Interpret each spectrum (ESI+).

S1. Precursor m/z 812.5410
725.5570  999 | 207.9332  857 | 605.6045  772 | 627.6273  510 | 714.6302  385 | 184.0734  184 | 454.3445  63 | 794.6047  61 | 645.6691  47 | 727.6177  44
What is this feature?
Ion formula probably C44H79NO10P+. Some main peaks are unassigned, so the spectrum may be mixed. Observed at 31.1 min.

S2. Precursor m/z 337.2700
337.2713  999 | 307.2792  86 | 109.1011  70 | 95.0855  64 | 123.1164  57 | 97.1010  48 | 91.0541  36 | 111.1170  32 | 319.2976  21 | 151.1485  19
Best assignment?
Low-mass fragments fit 123.1164 C9H15+, 111.1170 C8H15+, 109.1011 C8H13+, 97.1010 C7H13+, 95.0855 C7H11+, 91.0541 C7H7+. Possible markers: 91.0541 (benzyl or tropylium). Observed at 31.1 min.

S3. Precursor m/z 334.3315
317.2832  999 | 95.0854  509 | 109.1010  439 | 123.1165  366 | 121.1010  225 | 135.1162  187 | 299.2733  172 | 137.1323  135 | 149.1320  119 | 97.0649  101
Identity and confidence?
Low-mass fragments fit 123.1165 C9H15+, 121.1010 C9H13+, 109.1010 C8H13+, 97.0649 C6H9O+, 95.0854 C7H11+. Observed at 31.1 min.

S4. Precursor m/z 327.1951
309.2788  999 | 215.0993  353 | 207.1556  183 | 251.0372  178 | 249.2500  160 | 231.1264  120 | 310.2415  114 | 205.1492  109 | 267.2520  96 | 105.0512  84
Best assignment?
Composition C21H27O3+; not identified further. This scan alone may not settle the call. Some main peaks are unassigned, so the spectrum may be mixed. Observed at 31.2 min.

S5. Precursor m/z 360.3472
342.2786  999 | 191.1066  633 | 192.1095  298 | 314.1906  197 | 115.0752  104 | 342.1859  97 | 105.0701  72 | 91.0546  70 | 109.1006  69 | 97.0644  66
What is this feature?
Low-mass fragments fit 115.0752 C6H11O2+, 109.1006 C8H13+, 105.0701 C8H9+, 91.0546 C7H7+. Observed at 31.2 min.

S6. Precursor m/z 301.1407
301.1408  999 [C16H22NaO4+ precursor] | 240.2319  118 | 161.1315  43 [C12H17+] | 282.3162  37 | 133.1004  32 [C10H13+] | 270.2781  31 | 95.0856  29 [C7H11+] | 140.1435  24 | 91.0542  24 [C7H7+] | 119.0860  22 [C9H11+]
Annotation?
Ion formula probably C16H22NaO4+. Estimated probability 0.53. Observed at 31.4 min.

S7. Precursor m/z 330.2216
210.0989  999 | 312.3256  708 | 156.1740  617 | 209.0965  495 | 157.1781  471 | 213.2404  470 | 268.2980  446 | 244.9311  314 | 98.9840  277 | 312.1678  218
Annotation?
Low-mass fragments fit 156.1740 C10H22N+. Observed at 31.6 min.

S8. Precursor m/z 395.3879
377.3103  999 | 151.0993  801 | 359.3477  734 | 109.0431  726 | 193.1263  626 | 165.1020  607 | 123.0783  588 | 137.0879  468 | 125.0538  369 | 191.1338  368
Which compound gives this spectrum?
Composition C26H51O2+; not identified further. This scan alone may not settle the call. Some main peaks are unassigned, so the spectrum may be mixed. Observed at 31.7 min.

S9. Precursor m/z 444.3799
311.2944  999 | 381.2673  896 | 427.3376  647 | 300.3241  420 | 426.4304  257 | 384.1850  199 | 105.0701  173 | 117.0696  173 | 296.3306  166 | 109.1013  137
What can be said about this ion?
Low-mass fragments fit 117.0696 C9H9+, 109.1013 C8H13+, 105.0701 C8H9+. Observed at 31.9 min.

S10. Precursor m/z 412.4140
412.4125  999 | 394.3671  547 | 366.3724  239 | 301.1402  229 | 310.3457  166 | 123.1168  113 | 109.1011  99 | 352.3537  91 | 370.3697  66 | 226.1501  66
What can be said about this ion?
Ion formula probably C26H54NO2+. Observed at 31.9 min.

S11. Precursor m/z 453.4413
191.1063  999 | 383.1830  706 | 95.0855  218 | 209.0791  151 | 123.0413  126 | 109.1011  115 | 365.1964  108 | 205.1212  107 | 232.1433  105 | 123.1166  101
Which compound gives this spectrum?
Ion formula probably C28H57N2O2+. This ion alone may not settle the call. Observed at 32.0 min.

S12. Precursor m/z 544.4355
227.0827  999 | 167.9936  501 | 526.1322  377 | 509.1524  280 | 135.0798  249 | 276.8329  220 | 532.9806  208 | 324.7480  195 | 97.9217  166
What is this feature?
Ion formula probably C34H58NO4+. This scan alone may not settle the call. Some main peaks are unassigned, so the spectrum may be mixed. Observed at 32.0 min.

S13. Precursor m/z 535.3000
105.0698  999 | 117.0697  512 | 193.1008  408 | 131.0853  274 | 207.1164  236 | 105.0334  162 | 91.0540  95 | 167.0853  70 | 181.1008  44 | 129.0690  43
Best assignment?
Low-mass fragments fit 131.0853 C10H11+, 117.0697 C9H9+, 105.0698 C8H9+, 91.0540 C7H7+. Tentative formulas, best first: C28H43N2O8+ (85% of fragment height). Observed at 32.3 min.

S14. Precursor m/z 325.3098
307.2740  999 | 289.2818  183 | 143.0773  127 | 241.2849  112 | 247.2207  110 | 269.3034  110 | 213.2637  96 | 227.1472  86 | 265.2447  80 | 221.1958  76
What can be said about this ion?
Composition C21H41O2+; not identified further. This scan alone may not settle the call. Some main peaks are unassigned, so the spectrum may be mixed. Observed at 32.4 min.

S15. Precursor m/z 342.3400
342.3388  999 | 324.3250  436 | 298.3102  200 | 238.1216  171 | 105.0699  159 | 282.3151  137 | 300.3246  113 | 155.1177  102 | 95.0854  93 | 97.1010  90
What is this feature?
Low-mass fragments fit 105.0699 C8H9+, 97.1010 C7H13+, 95.0854 C7H11+. Observed at 32.7 min.

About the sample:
Organism or sample type: Homo sapiens
Instrument: LTQ Orbitrap Velos
Material: primary human airway epithelial cells
Method: lipidomics, positive mode, LC-MS/MS, LTQ Orbitrap Velos
Time: 48 h
Treatment: mock infection
Extract: MPLEx chloroform/methanol, lipid phase
Data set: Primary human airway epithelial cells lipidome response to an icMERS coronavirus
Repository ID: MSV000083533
